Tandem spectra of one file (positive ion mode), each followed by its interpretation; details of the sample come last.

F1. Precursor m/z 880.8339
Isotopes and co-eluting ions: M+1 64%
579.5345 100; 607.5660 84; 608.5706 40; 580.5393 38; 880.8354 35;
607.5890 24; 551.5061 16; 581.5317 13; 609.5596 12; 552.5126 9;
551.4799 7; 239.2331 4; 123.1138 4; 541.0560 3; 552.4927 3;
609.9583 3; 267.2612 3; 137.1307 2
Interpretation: Tentative composition C55H110NO6+. Observed at 603 s. Collision energy 20.
Peaks: 551.5061 C35H67O4+; 579.5345 C37H71O4+; 607.5660 C39H75O4+; 880.8354 C55H110NO6+ (precursor)

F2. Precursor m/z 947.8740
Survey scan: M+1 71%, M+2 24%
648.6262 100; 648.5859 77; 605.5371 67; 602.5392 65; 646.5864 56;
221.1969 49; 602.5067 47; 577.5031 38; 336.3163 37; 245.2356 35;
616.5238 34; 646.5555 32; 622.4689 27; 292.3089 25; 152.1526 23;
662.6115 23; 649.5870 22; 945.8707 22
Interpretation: Composition C59H115N2O6+; not identified further. This ion alone may not settle the call. Observed at 608 s. Collision energy 20.

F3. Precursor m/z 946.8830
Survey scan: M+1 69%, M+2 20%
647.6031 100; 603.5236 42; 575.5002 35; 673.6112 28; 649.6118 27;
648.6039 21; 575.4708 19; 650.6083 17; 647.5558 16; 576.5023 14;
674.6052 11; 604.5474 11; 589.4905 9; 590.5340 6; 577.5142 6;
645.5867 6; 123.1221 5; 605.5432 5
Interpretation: Composition C60H116NO6+; not identified further. Class: Glycerolipids. This scan alone may not settle the call. Observed at 629 s. Collision energy 20.
Peaks: 575.5002 C37H67O4+; 590.5340 C34H72NO6+; 603.5236 C38H69NO4+•; 604.5474 C35H74NO6+; 649.6118 C42H81O4+; 650.6083 C41H80NO4+; 673.6112 C44H81O4+; 674.6052 C43H80NO4+

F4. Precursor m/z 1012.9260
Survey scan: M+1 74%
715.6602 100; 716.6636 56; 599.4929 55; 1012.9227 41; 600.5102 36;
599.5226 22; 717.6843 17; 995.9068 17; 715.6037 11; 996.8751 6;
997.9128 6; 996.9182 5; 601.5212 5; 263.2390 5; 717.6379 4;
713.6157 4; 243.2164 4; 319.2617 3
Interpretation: Composition C65H122NO6+; not identified further. Class: Glycerolipids. This scan alone may not settle the call. Observed at 659 s. Collision energy 20.
Peaks: 599.4929 C38H65NO4+•; 599.5226 C36H71O6+; 600.5102 C39H68O4+•; 601.5212 C39H69O4+; 715.6602 C47H87O4+; 716.6636 C47H88O4+•; 717.6379 C46H85O5+; 995.9068 C65H119O6+ (loss of NH3); 1012.9227 C65H122NO6+ (precursor)

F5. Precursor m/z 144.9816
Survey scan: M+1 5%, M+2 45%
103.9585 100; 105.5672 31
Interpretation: Reads as inorganic or metal-containing ion. This scan alone may not settle the call. Observed at 783 s. Collision energy 20.

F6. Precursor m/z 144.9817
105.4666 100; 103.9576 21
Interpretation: Reads as inorganic or metal-containing ion. This scan alone may not settle the call. Observed at 831 s. Collision energy 20.

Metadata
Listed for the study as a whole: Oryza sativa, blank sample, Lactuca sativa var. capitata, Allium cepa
Acquired on: Waters Xevo G2 Q-Tof
This injection: tissue: seed; organism: Zea mays subsp. Mays
Study: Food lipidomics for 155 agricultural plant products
